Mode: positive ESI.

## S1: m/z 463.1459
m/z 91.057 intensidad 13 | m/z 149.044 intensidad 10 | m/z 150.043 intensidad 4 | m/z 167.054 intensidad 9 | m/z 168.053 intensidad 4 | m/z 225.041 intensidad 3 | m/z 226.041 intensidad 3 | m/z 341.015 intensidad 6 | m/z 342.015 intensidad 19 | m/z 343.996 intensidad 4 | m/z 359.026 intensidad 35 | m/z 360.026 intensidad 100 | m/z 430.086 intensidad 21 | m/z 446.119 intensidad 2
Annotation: Likely siloxane background ion. This scan alone may not settle the call. (p = 0.93). Retention 9.0 min. Collision energy 27.

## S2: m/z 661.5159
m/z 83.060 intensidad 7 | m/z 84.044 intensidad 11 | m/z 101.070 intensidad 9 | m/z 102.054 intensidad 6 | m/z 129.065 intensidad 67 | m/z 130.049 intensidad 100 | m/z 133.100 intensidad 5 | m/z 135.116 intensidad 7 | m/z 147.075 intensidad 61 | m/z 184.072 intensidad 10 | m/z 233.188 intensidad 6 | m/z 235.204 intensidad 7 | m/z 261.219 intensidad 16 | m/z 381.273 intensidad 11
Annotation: Ion C39H69N2O6+, likely [M+H]+ of C39H68N2O6; structure open. (p = 0.90). Retention 9.1 min. Collision energy 27.
Peak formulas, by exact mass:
  m/z 83.060 C4H7N2+
  m/z 84.044 C4H6NO+
  m/z 101.070 C4H9N2O+
  m/z 102.054 C4H8NO2+
  m/z 129.065 C5H9N2O2+
  m/z 130.049 C5H8NO3+
  m/z 133.100 C10H13+
  m/z 135.116 C10H15+
  m/z 147.075 C5H11N2O3+
  m/z 184.072 C9H12O4+•
  m/z 233.188 C16H25O+
  m/z 235.204 C16H27O+
  m/z 261.219 C18H29O+
  m/z 381.273 C21H37N2O4+
Chance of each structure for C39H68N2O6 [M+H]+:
  CCCCCC=CCC=CCCCCCCCC(=O)OC(C=CCCCCCC)CCCCCCC(=O)NC(CCC(N)=O)C(=O)O (in silico) 9%
  CCCCCC=CCC=CC(CCCCCCC(=O)NC(CCC(N)=O)C(=O)O)OC(=O)CCCCCCCC=CCCCCCC (in silico) 6%
  something else 85%

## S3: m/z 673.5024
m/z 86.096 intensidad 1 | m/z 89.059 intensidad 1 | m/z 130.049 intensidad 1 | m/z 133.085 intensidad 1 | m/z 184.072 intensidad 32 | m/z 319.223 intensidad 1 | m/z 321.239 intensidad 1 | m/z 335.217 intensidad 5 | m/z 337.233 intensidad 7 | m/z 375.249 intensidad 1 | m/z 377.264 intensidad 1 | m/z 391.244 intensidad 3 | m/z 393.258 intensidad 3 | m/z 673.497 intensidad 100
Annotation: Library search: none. Candidate ion formulas, none certain: C39H70NaO7+ 0.39. Retention 9.1 min. Collision energy 27.

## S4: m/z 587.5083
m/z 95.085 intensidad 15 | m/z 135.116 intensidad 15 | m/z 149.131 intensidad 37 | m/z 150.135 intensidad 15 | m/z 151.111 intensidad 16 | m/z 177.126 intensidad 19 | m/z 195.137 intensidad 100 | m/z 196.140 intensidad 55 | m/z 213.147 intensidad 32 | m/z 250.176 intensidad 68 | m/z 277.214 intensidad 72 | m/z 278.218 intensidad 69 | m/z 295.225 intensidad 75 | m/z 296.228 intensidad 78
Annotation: Ion C34H68NO6+, likely [M+NH4]+ of C34H64O6; structure open. Likely class: Fatty Acyls. The selected precursor is its M+1 isotope peak. (p = 0.85). Retention 9.1 min. Collision energy 27.

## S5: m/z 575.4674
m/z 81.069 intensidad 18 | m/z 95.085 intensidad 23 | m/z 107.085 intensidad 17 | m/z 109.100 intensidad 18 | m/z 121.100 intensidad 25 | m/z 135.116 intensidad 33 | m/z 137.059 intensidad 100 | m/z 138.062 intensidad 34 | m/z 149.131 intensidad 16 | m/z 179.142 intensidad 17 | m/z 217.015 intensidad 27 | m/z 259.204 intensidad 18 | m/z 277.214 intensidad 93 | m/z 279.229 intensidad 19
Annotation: Best ion formula, uncertain: C36H63O5+. Another ion of the same compound would help confirm this. (p = 0.75). Retention 9.0 min. Collision energy 27.
Peak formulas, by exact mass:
  m/z 81.069 C6H9+
  m/z 95.085 C7H11+
  m/z 107.085 C8H11+
  m/z 109.100 C8H13+
  m/z 121.100 C9H13+
  m/z 135.116 C10H15+
  m/z 137.059 C8H9O2+
  m/z 149.131 C11H17+
  m/z 179.142 C12H19O+
  m/z 259.204 C18H27O+
  m/z 277.214 C18H29O2+
  m/z 279.229 C18H31O2+

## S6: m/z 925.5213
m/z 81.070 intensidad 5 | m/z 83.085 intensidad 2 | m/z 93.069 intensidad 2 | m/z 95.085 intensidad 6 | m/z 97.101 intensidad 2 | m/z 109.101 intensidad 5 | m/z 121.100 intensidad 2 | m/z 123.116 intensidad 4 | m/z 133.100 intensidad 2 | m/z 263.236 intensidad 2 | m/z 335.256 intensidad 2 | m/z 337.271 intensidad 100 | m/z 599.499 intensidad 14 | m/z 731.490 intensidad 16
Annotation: [M+H]+ of C45H82O15P2; probably DLCL 36:4, CCCCCC=CC=CCCCCCCCCC(=O)OCC(O)COP(=O)(O)OCC(O)COP(=O)(O)OCC(O)COC(=O)CCCCCCCCC=CC=CCCCCC or a near isomer. Likely class: Glycerophospholipids. (p = 0.72). Retention 9.0 min. Collision energy 27.
Peak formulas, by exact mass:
  m/z 81.070 C6H9+
  m/z 95.085 C7H11+
  m/z 109.101 C8H13+
  m/z 337.271 C21H37O3+
  m/z 599.499 C39H67O4+
Chance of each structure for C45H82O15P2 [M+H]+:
  DLCL 36:4, CCCCCC=CC=CCCCCCCCCC(=O)OCC(O)COP(=O)(O)OCC(O)COP(=O)(O)OCC(O)COC(=O)CCCCCCCCC=CC=CCCCCC 39%
  something else 61%

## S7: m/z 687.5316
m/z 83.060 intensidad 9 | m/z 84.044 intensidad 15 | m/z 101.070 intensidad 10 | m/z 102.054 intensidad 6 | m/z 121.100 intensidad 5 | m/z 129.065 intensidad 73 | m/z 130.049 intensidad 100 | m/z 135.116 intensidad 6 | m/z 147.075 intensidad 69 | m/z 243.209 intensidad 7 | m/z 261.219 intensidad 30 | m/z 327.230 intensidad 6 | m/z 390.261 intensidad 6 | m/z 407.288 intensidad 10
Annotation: [M+H]+ of C41H70N2O6; a weak lead is CCCCCC=CCC=CCCCCCCCC(=O)OC(C)CCCC=CCC=CCCCCCCCC(=O)NC(CCC(N)=O)C(=O)O or something close to it. Likely class: Carboxylic acids and derivatives. (p = 0.52). Retention 9.1 min. Collision energy 27.
Peak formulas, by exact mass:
  m/z 83.060 C4H7N2+
  m/z 84.044 C4H6NO+
  m/z 101.070 C4H9N2O+
  m/z 102.054 C4H8NO2+
  m/z 121.100 C9H13+
  m/z 129.065 C5H9N2O2+
  m/z 130.049 C5H8NO3+
  m/z 135.116 C10H15+
  m/z 147.075 C5H11N2O3+
  m/z 243.209 C18H27+
  m/z 261.219 C18H29O+
  m/z 327.230 C22H31O2+
  m/z 390.261 C23H36NO4+
  m/z 407.288 C23H39N2O4+
Chance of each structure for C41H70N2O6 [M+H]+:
  CCCCCC=CCC=CCCCCCCCC(=O)OC(C)CCCC=CCC=CCCCCCCCC(=O)NC(CCC(N)=O)C(=O)O 29%
  CCCCCC=CCC=CCCCCCCCC(=O)OC(C=CCC=CCCCCC)CCCCCCC(=O)NC(CCC(N)=O)C(=O)O (in silico) 4%
  something else 67%

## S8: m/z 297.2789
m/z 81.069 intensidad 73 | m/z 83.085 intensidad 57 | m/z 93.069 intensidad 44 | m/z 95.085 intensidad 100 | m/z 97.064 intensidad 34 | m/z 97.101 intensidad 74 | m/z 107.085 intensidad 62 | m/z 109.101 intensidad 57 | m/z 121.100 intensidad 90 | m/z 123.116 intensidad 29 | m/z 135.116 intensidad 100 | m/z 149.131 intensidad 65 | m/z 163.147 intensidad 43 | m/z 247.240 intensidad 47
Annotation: Ion C19H37O2+, likely [M+H]+ of C19H36O2; structure open. Likely class: Fatty Acyls. (p = 0.84). Retention 9.0 min. Collision energy 27.
Peak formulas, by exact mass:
  m/z 81.069 C6H9+
  m/z 83.085 C6H11+
  m/z 93.069 C7H9+
  m/z 95.085 C7H11+
  m/z 97.064 C6H9O+
  m/z 97.101 C7H13+
  m/z 107.085 C8H11+
  m/z 109.101 C8H13+
  m/z 121.100 C9H13+
  m/z 123.116 C9H15+
  m/z 135.116 C10H15+
  m/z 149.131 C11H17+
  m/z 163.147 C12H19+
  m/z 247.240 C18H31+ loss of CH6O2

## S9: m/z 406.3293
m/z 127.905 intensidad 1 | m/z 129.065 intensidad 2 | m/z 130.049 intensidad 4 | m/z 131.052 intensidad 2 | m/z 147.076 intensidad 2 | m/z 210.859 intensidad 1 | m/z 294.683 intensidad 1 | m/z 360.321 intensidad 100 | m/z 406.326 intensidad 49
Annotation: Ion formula C23H45NNaO3+; adduct and structure open. This scan alone may not settle the call. (p = 0.90). Retention 9.1 min. Collision energy 27.
Peak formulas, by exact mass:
  m/z 360.321 C22H43NNaO+ loss of CH2O2
  m/z 406.326 C23H45NNaO3+ precursor
Chance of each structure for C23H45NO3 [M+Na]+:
  Serinolamide A, CCCCCCCCCCCCCC=CCCC(=O)N(C)C(CO)COC 21%
  something else 79%

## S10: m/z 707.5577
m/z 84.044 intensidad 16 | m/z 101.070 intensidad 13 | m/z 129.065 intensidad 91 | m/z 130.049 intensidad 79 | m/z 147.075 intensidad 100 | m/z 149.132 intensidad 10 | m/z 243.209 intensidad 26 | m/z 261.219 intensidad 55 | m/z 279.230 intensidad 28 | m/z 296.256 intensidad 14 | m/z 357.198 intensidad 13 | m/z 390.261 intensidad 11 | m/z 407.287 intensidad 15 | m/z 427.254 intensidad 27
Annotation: Best ion formula, uncertain: C41H75N2O7+. (p = 0.59). Retention 9.0 min. Collision energy 27.
Peak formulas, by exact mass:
  m/z 84.044 C4H6NO+
  m/z 101.070 C4H9N2O+
  m/z 129.065 C5H9N2O2+
  m/z 130.049 C5H8NO3+
  m/z 147.075 C5H11N2O3+
  m/z 149.132 C11H17+
  m/z 243.209 C18H27+
  m/z 261.219 C18H29O+
  m/z 279.230 C18H31O2+
  m/z 296.256 C18H34NO2+
  m/z 390.261 C23H36NO4+
  m/z 407.287 C23H39N2O4+
  m/z 427.254 C22H37NO7+•

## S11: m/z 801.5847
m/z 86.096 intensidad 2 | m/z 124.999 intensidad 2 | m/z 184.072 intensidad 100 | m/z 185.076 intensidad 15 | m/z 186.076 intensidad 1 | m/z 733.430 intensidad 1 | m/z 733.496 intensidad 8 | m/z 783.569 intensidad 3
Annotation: Likely the lipid PC 36:3;O (C44H82NO9P, [M+H]+). The selected precursor is its M+1 isotope peak. (p = 0.81). Retention 9.0 min. Collision energy 27.

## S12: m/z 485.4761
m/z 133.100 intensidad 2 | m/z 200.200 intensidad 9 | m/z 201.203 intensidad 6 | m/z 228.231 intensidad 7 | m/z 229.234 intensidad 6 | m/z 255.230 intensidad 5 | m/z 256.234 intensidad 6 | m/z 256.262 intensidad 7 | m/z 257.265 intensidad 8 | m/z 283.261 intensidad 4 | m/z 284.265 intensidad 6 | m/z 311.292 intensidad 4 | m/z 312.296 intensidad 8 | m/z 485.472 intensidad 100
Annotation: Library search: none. Formula: undetermined. Fragments with one fitting formula: 133.100 C10H13+. Retention 9.1 min. Collision energy 27.

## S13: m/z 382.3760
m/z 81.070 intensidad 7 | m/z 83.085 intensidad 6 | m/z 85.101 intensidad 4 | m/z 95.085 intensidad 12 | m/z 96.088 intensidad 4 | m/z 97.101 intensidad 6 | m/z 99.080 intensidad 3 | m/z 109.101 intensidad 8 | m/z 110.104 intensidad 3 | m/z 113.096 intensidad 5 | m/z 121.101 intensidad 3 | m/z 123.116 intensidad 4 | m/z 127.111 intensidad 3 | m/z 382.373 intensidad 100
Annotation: Ion C25H49O2+, likely [M+H]+ of C25H48O2; structure open. The selected precursor is its M+1 isotope peak. (p = 0.80). Retention 9.0 min. Collision energy 27.

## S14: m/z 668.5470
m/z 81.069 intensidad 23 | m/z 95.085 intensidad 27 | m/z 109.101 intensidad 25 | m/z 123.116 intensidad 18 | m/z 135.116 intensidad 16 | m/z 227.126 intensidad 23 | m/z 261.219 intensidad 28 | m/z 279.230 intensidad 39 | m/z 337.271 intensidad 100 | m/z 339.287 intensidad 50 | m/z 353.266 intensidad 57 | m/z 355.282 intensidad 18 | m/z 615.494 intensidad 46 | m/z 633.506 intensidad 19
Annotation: Best ion formula, uncertain: C39H74NO7+. Retention 9.1 min. Collision energy 27.
Peak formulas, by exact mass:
  m/z 81.069 C6H9+
  m/z 95.085 C7H11+
  m/z 109.101 C8H13+
  m/z 123.116 C9H15+
  m/z 135.116 C10H15+
  m/z 227.126 C12H19O4+
  m/z 261.219 C18H29O+
  m/z 279.230 C18H31O2+
  m/z 337.271 C21H37O3+
  m/z 339.287 C21H39O3+
  m/z 353.266 C21H37O4+
  m/z 355.282 C21H39O4+
  m/z 615.494 C39H67O5+ loss of 2 H2O + NH3
  m/z 633.506 C39H69O6+ loss of H2O + NH3

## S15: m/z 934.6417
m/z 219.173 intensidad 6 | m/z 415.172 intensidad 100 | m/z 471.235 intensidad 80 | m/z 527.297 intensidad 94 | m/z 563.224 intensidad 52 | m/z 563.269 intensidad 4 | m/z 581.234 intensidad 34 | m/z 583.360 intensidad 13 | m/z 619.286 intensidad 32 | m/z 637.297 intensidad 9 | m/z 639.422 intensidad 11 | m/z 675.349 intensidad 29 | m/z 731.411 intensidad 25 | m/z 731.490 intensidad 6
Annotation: [M+NH4]+ of C56H84O10; best candidate, uncertain: CC(C)(C)c1cc(CCC(=O)OCC(CO)(COC(=O)CCc2cc(C(C)(C)C)c(O)c(C(C)(C)C)c2)COC(=O)CCc2cc(C(C)(C)C)c(O)c(C(C)(C)C)c2)cc(C(C)(C)C)c1O. (p = 0.70). Retention 9.1 min. Collision energy 27.
Peak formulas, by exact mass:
  m/z 219.173 C15H23O+
  m/z 415.172 C23H27O7+
  m/z 471.235 C27H35O7+
  m/z 527.297 C31H43O7+
  m/z 581.234 C32H37O10+
  m/z 583.360 C35H51O7+
  m/z 637.297 C36H45O10+
  m/z 639.422 C39H59O7+
Chance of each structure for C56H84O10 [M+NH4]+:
  CC(C)(C)c1cc(CCC(=O)OCC(CO)(COC(=O)CCc2cc(C(C)(C)C)c(O)c(C(C)(C)C)c2)COC(=O)CCc2cc(C(C)(C)C)c(O)c(C(C)(C)C)c2)cc(C(C)(C)C)c1O 70%
  something else 30%

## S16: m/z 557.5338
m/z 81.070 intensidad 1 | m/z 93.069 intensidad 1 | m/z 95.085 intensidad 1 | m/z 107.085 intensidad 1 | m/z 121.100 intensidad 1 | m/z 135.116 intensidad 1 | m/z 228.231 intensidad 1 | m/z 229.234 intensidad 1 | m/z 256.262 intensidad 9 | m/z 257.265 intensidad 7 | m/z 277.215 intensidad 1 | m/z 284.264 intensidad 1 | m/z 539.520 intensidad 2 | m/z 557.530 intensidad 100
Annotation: Tentatively the lipid Cer 34:0;O3 (C34H69NO4, [M+H]+). The selected precursor is its M+1 isotope peak. (p = 0.68). Retention 9.1 min. Collision energy 27.

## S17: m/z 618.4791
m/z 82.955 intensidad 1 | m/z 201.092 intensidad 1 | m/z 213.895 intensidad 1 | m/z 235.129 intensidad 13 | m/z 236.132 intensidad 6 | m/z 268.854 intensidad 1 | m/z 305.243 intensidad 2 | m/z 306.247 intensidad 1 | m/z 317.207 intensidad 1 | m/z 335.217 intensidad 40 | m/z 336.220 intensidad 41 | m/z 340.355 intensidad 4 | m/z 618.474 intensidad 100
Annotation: Ion C36H66NaO6+, likely [M+Na]+ of C36H66O6; structure open. Likely class: Fatty Acyls. The selected precursor is its M+1 isotope peak. (p = 0.84). Retention 9.1 min. Collision energy 27.

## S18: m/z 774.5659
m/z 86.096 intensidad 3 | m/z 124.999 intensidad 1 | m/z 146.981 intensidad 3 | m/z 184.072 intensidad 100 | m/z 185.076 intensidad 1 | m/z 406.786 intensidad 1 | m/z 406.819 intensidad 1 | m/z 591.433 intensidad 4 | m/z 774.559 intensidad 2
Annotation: Ion C42H81NO9P+, likely [M+H]+ of C42H80NO9P; structure open. Likely class: Glycerophospholipids. (p = 0.85). Retention 9.1 min. Collision energy 27.
Peak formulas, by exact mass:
  m/z 184.072 C5H15NO4P+
  m/z 774.559 C42H81NO9P+ precursor

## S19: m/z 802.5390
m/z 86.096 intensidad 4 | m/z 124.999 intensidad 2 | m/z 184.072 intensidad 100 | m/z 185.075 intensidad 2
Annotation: Ion C46H77NO8P+, likely [M+H]+ of C46H76NO8P; structure open. Likely class: Glycerophospholipids. (p = 0.85). Retention 9.0 min. Collision energy 27.
Peak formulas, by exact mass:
  m/z 184.072 C5H15NO4P+

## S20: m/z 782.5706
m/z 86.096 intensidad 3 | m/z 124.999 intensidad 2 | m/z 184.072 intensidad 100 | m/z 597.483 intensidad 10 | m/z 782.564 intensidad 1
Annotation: Ion C44H81NO8P+, likely [M+H]+ of C44H80NO8P; structure open. Likely class: Glycerophospholipids. (p = 0.94). Retention 9.0 min. Collision energy 27.
Peak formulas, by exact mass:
  m/z 184.072 C5H15NO4P+
  m/z 782.564 C44H81NO8P+ precursor

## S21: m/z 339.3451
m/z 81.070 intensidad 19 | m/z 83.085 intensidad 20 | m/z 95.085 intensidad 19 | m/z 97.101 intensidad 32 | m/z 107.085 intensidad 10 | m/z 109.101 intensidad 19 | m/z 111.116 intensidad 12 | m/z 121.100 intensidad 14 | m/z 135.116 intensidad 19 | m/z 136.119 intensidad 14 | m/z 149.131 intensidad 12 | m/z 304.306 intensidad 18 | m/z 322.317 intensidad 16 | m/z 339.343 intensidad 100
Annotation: Tentatively the lipid FA 22:1 amide (C22H43NO, [M+H]+). The selected precursor is its M+1 isotope peak. (p = 0.91). Retention 9.1 min. Collision energy 27.

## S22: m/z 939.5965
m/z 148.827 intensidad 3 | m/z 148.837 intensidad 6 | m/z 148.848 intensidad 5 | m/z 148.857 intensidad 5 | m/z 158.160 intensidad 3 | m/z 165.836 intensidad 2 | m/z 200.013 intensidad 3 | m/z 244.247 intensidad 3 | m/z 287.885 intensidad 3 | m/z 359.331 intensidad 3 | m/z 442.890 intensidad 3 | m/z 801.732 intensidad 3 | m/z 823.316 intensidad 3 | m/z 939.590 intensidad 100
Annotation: Best ion formula, uncertain: C56H84NaO10+. Another ion of the same compound would help confirm this. Retention 9.0 min. Collision energy 27.

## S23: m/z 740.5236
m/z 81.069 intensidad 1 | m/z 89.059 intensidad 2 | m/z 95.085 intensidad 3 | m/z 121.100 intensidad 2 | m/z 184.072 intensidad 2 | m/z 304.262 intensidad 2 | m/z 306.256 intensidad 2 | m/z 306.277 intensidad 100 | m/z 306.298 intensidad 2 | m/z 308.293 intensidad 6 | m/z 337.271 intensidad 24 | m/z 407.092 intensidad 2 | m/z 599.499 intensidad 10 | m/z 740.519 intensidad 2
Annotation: [M+H]+ of C41H74NO8P; a weak lead is LNAPE 18:2/N-18:2, CCCCCC=CCC=CCCCCCCCC(=O)NCCOP(=O)(O)OCC(O)COC(=O)CCCCCCCC=CCC=CCCCCC or something close to it. Likely class: Glycerophospholipids. (p = 0.70). Retention 9.1 min. Collision energy 27.
Peak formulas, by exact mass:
  m/z 306.277 C20H36NO+
  m/z 308.293 C20H38NO+
  m/z 337.271 C21H37O3+
  m/z 599.499 C39H67O4+
  m/z 740.519 C41H75NO8P+ precursor
Chance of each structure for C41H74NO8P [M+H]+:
  LNAPE 18:2/N-18:2, CCCCCC=CCC=CCCCCCCCC(=O)NCCOP(=O)(O)OCC(O)COC(=O)CCCCCCCC=CCC=CCCCCC 70%
  something else 30%

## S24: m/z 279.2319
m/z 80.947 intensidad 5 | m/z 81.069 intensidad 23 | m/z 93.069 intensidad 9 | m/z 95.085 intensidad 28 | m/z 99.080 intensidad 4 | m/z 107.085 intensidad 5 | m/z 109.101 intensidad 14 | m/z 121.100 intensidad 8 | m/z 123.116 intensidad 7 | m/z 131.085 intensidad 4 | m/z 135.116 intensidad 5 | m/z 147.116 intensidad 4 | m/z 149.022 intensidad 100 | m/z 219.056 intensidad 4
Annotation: Ion formula C18H31O2+; adduct and structure open. Much of the strong signal is not assigned to this ion. Retention 9.1 min. Collision energy 27.

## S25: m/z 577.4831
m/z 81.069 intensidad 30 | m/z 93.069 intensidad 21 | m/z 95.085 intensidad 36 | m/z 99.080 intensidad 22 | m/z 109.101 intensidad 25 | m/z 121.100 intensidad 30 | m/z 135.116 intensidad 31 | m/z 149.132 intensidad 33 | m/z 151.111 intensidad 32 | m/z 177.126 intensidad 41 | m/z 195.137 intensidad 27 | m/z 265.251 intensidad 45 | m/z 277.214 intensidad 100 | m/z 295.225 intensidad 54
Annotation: Best ion formula, uncertain: C36H65O5+. (p = 0.63). Retention 9.0 min. Collision energy 27.
Peak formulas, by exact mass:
  m/z 81.069 C6H9+
  m/z 93.069 C7H9+
  m/z 95.085 C7H11+
  m/z 99.080 C6H11O+
  m/z 109.101 C8H13+
  m/z 121.100 C9H13+
  m/z 135.116 C10H15+
  m/z 149.132 C11H17+
  m/z 151.111 C10H15O+
  m/z 177.126 C12H17O+
  m/z 195.137 C12H19O2+
  m/z 265.251 C18H33O+
  m/z 277.214 C18H29O2+
  m/z 295.225 C18H31O3+

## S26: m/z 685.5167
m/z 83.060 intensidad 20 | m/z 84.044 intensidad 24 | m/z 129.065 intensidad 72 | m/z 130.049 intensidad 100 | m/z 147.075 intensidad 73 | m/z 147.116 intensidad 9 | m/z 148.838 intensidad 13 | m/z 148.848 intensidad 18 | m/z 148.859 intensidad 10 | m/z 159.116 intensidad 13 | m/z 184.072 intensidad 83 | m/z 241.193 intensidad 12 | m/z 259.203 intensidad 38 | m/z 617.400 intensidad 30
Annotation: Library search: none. Candidate ion formulas, none certain: C41H69N2O6+ 0.14. Fragments with one fitting formula: 159.116 C12H15+, 147.116 C11H15+, 147.075 C5H11N2O3+, 130.049 C5H8NO3+, 129.065 C5H9N2O2+, 84.044 C4H6NO+, 83.060 C4H7N2+. Retention 9.1 min. Collision energy 27.

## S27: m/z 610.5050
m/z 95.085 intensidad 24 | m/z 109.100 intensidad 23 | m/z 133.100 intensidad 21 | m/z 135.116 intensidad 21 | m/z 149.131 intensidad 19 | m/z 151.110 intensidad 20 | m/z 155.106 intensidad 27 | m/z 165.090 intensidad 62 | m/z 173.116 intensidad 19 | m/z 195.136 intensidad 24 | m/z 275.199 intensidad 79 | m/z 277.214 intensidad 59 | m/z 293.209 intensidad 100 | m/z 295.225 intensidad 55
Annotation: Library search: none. Candidate ion formulas, none certain: C36H68NO6+ 0.89. The first would be C36H64O6 as [M+NH4]+. If C36H68NO6+: fragments: 295.225 C18H31O3+, 293.209 C18H29O3+, 277.214 C18H29O2+, 275.199 C18H27O2+, 195.136 C12H19O2+, 173.116 C9H17O3+, 165.090 C10H13O2+, 155.106 C9H15O2+, 151.110 C10H15O+, 149.131 C11H17+, 135.116 C10H15+, 133.100 C10H13+, 109.100 C8H13+, 95.085 C7H11+. Retention 9.1 min. Collision energy 27.

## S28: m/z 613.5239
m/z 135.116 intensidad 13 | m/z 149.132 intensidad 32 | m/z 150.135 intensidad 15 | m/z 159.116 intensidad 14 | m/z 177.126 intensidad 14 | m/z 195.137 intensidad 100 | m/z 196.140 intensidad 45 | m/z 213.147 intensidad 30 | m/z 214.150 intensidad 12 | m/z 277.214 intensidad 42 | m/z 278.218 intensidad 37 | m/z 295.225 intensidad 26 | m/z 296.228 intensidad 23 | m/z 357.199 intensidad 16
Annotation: Best ion formula, uncertain: C36H70NO6+. The selected precursor is its M+1 isotope peak. (p = 0.73). Retention 9.0 min. Collision energy 27.

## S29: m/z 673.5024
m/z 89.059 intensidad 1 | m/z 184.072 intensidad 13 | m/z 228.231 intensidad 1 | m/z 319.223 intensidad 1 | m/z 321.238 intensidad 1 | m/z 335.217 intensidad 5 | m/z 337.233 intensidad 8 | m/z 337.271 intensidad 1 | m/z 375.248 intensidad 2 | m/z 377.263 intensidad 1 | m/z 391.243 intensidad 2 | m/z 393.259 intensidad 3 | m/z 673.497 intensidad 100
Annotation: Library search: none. Candidate ion formulas, none certain: C39H70NaO7+ 0.23. Retention 9.0 min. Collision energy 27.

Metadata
Species: Helicoverpa armigera
Mass spectrometer: Thermo Fusion Tribrid Orbitrap
Medium: artificial diet
Time: mid response (12-24 h)
Material: whole larvae
Treatment: artificial diet (control)
Method: positive mode
Sample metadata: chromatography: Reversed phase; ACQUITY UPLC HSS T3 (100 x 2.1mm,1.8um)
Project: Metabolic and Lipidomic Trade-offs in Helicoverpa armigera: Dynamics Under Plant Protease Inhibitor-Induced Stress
